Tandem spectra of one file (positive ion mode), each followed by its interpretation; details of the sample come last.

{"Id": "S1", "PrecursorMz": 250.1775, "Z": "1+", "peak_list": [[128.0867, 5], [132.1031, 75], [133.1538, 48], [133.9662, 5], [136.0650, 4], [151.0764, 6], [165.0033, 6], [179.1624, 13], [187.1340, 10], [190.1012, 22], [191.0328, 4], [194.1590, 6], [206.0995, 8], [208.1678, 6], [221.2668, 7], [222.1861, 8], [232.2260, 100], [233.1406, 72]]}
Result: Best ion formula, uncertain: C13H25NNaO2+. Another ion of the same compound would help confirm this. Much of the strong signal is not assigned to this ion. Eluted at 1743 s.

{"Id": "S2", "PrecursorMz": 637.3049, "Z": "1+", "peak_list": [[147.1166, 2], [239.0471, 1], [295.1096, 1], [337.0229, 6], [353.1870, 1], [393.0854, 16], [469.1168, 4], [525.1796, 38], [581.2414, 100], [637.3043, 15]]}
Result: Mass differences fit C4H8 to 581.2414. Tentative formulas, best first: C27H50NaO15+ (96% of fragment height). Eluted at 1743 s.

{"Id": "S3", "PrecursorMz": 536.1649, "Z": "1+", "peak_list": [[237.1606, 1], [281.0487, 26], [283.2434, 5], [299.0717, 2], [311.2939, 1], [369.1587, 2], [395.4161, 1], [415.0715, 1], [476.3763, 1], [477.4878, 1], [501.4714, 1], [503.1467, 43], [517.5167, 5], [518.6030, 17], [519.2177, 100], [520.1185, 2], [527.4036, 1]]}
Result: Reads as siloxane background ion. This scan alone may not settle the call. Eluted at 1746 s.

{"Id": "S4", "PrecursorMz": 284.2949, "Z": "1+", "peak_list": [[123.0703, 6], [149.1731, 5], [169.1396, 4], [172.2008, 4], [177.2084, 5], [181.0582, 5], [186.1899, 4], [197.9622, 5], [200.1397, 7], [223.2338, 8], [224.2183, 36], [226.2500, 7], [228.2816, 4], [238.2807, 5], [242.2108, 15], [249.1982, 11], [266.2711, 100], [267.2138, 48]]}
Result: Best ion formula, uncertain: C18H38NO+. Much of the strong signal is not assigned to this ion. Eluted at 1776 s.

{"Id": "S5", "PrecursorMz": 758.5700, "peak_list": [[184.0278, 100, "C8H9O3P+•"], [184.8178, 4], [281.0637, 33], [281.9922, 3], [341.0170, 6], [355.0973, 4], [415.1722, 2], [429.0970, 15], [430.1836, 3], [503.1270, 28], [504.2482, 4], [617.5890, 3], [673.4244, 3], [698.5597, 2], [699.6865, 3], [700.6733, 2], [740.5421, 6], [741.5344, 7]]}
Result: Best ion formula, uncertain: C42H81NO8P+. This scan alone may not settle the call. Eluted at 1787 s.

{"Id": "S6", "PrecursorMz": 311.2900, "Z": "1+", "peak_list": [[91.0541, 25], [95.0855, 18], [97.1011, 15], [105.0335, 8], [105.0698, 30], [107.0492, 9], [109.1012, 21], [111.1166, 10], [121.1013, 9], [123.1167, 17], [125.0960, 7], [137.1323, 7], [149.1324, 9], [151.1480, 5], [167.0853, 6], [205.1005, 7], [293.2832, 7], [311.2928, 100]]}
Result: Small ions: 111.1166 C8H15+, 109.1012 C8H13+, 107.0492 C7H7O+, 105.0698 C8H9+, 97.1011 C7H13+, 95.0855 C7H11+, 91.0541 C7H7+. Eluted at 1788 s.

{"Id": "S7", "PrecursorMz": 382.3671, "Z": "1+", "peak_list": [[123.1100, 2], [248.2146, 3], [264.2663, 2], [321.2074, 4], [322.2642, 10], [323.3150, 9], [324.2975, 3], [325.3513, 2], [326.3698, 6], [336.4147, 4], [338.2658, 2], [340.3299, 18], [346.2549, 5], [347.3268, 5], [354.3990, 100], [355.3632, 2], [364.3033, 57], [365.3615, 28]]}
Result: The ion is C24H48NO2+. This scan alone may not settle the call. Much of the strong signal is not assigned to this ion. Eluted at 1792 s.

{"Id": "S8", "PrecursorMz": 263.2700, "peak_list": [[95.0855, 2], [104.9923, 2], [109.1011, 3], [121.1001, 1], [123.0804, 2], [123.1165, 3], [132.1380, 100, "C7H18NO+ (C7H17NO lost)"], [146.1536, 2], [164.9205, 1], [245.1122, 1], [245.1538, 1], [245.2257, 4]]}
Result: Best ion formula, uncertain: C14H35N2O2+. Eluted at 1799 s.

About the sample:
Species: Homo sapiens
Instrument: LTQ Orbitrap Velos
Treatment: mock infection
Material: primary human airway epithelial cells
Time: 48 h
Method: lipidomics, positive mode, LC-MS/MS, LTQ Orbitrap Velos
Extract: MPLEx chloroform/methanol, lipid phase
Dataset: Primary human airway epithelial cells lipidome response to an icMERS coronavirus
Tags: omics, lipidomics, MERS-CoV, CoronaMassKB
